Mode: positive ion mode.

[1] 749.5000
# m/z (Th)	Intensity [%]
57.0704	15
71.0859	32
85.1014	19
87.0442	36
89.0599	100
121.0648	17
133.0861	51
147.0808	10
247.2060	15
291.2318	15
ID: [M+H]+ of C39H72O13; a weak lead is CCCCCCCCCc1ccc(OCCOCCOCCOCCOCCOCCOCCOCCOCCOCCOCCOCCO)cc1 or something close to it. Retention time: 6.8 min.
Chance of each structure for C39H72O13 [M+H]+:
- CCCCCCCCCc1ccc(OCCOCCOCCOCCOCCOCCOCCOCCOCCOCCOCCOCCO)cc1: 0.38
- something else: 0.62
Fragment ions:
- 57.0704 C4H9+
- 71.0859 C5H11+
- 85.1014 C6H13+
- 87.0442 C4H7O2+
- 89.0599 C4H9O2+
- 121.0648 C8H9O+
- 133.0861 C6H13O3+
- 147.0808 C10H11O+
- 247.2060 C17H27O+
- 291.2318 C19H31O2+

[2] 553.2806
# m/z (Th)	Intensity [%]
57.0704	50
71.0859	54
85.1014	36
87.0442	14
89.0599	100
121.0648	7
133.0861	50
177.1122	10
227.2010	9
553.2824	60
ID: Fragments with one fitting formula: 133.0861 C6H13O3+, 121.0648 C8H9O+, 89.0599 C4H9O2+, 87.0442 C4H7O2+, 85.1014 C6H13+, 71.0859 C5H11+, 57.0704 C4H9+. Ranked ion formulas (unconfirmed): C32H41O8+ 0.36. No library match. Retention time: 6.9 min.

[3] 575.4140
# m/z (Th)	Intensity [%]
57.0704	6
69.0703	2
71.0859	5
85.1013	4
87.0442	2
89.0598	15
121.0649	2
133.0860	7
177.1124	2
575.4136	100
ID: [M+Na]+ of C29H60O9; a weak lead is CCCCCCCCCCCCCOCCOCCOCCOCCOCCOCCOCCOCCO or something close to it. This ion alone may not settle the call. Retention time: 6.9 min.
Fragment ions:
- 57.0704 C4H9+
- 69.0703 C5H9+
- 71.0859 C5H11+
- 85.1013 C6H13+
- 87.0442 C4H7O2+
- 89.0598 C4H9O2+
- 121.0649 C8H9O+
- 133.0860 C6H13O3+
- 177.1124 C8H17O4+
- 575.4136 C29H60NaO9+ (precursor)

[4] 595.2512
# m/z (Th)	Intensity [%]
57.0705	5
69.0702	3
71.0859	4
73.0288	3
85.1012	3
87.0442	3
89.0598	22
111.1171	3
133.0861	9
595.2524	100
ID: Fragments with one fitting formula: 133.0861 C6H13O3+, 111.1171 C8H15+, 89.0598 C4H9O2+, 87.0442 C4H7O2+, 85.1012 C6H13+, 73.0288 C3H5O2+, 71.0859 C5H11+, 69.0702 C5H9+, 57.0705 C4H9+. Ranked ion formulas (unconfirmed): C26H44O13P+ 0.22; C33H39O10+ 0.14; C31H40NaO10+ 0.13. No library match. Retention time: 7.0 min.

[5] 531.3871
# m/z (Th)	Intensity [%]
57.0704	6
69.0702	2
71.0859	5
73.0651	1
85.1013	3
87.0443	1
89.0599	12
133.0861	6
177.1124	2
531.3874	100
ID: Fragments with one fitting formula: 133.0861 C6H13O3+, 89.0599 C4H9O2+, 87.0443 C4H7O2+, 85.1013 C6H13+, 73.0651 C4H9O+, 71.0859 C5H11+, 69.0702 C5H9+, 57.0704 C4H9+. Formula: undetermined. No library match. Retention time: 7.0 min.

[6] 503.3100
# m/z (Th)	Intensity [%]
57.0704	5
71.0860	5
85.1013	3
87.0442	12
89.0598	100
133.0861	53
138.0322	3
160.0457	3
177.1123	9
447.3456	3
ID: Fragments with one fitting formula: 133.0861 C6H13O3+, 89.0598 C4H9O2+, 87.0442 C4H7O2+. Formula: undetermined. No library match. Retention time: 7.1 min.

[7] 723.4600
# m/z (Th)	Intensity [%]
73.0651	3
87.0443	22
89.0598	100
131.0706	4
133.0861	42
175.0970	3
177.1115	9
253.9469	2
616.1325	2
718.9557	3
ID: Fragments with one fitting formula: 133.0861 C6H13O3+, 89.0598 C4H9O2+, 87.0443 C4H7O2+. Formula: undetermined. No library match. Retention time: 7.1 min.

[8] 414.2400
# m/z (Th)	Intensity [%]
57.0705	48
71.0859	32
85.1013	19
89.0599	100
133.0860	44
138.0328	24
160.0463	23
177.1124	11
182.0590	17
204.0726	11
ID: Fragments with one fitting formula: 133.0860 C6H13O3+, 89.0599 C4H9O2+, 85.1013 C6H13+, 71.0859 C5H11+, 57.0705 C4H9+. Formula: undetermined. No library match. Retention time: 7.1 min.

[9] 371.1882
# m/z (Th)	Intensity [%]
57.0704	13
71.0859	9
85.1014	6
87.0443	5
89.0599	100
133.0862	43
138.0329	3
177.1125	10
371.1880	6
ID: Fragments with one fitting formula: 133.0862 C6H13O3+, 89.0599 C4H9O2+, 85.1014 C6H13+, 71.0859 C5H11+, 57.0704 C4H9+. Ranked ion formulas (unconfirmed): C19H31O5S+ 0.42. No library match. Retention time: 7.2 min.

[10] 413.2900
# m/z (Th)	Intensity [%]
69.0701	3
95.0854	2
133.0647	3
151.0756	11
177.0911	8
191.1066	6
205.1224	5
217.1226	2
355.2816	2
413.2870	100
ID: Ranked ion formulas (unconfirmed): C23H41O6+ 0.85. If right, neutral C23H40O6, [M+H]+. Under C23H41O6+: peaks explained: 217.1226 C14H17O2+, 205.1224 C13H17O2+, 191.1066 C12H15O2+, 177.0911 C11H13O2+, 151.0756 C9H11O2+, 133.0647 C9H9O+, 95.0854 C7H11+, 69.0701 C5H9+. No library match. Retention time: 7.3 min.

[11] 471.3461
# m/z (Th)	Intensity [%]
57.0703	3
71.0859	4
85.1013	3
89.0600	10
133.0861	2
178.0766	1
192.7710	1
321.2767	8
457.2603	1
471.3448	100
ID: Tentative composition C30H47O4+. The call may need more than this one scan. Retention time: 7.3 min.
Chance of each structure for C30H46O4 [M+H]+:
- enoxolone, CC1(C(=O)O)CCC2(C)CCC3(C)C(=CC(=O)C4C5(C)CCC(O)C(C)(C)C5CCC43C)C2C1: 0.32
- Obtusilin, CC1CCC2(C(=O)O)CCC3(C)C(=CC(=O)C4C5(C)CCC(O)C(C)(C)C5CCC43C)C2C1C: 0.03
- something else: 0.65
Fragment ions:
- 57.0703 C4H9+
- 71.0859 C5H11+
- 85.1013 C6H13+
- 471.3448 C30H47O4+ (precursor)

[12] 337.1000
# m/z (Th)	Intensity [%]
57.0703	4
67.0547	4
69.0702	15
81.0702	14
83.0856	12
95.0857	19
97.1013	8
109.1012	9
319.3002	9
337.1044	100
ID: Ranked ion formulas (unconfirmed): C19H17N2O2S+ 0.58. If right, neutral C19H16N2O2S, [M+H]+. Under C19H17N2O2S+: assigned ions: 95.0857 C7H11+, 81.0702 C6H9+, 69.0702 C5H9+, 67.0547 C5H7+, 57.0703 C4H9+. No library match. Retention time: 7.3 min.

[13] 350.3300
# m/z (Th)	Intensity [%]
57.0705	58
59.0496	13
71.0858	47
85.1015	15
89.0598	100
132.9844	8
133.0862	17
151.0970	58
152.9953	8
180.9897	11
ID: Fragments with one fitting formula: 133.0862 C6H13O3+, 89.0598 C4H9O2+, 85.1015 C6H13+, 71.0858 C5H11+, 59.0496 C3H7O+, 57.0705 C4H9+. Formula: undetermined. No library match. Retention time: 7.3 min.

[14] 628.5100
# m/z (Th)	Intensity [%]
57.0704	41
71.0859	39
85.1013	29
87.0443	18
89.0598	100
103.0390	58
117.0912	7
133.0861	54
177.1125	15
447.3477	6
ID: Fragments with one fitting formula: 133.0861 C6H13O3+, 117.0912 C6H13O2+, 103.0390 C4H7O3+, 89.0598 C4H9O2+, 87.0443 C4H7O2+, 85.1013 C6H13+, 71.0859 C5H11+, 57.0704 C4H9+. Formula: undetermined. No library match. Retention time: 7.3 min.

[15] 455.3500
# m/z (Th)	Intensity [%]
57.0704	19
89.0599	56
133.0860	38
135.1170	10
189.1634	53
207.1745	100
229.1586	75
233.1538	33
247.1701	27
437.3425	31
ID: Fragments with one fitting formula: 135.1170 C10H15+, 133.0860 C6H13O3+, 89.0599 C4H9O2+, 57.0704 C4H9+. Formula: undetermined. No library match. Retention time: 7.4 min.

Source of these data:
Source: Homo sapiens
Instrument: Q Exactive
Study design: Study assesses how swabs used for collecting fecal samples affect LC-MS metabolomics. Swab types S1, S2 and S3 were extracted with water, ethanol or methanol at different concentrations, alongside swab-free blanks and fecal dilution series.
Sample metadata: method: C18 RP-UHPLC Q Exactive positive; swab type: S2; material: feces; extract: 100% water
Title: Mass Spectrometric Assessment of Swabs Used for Sample Collection
Repository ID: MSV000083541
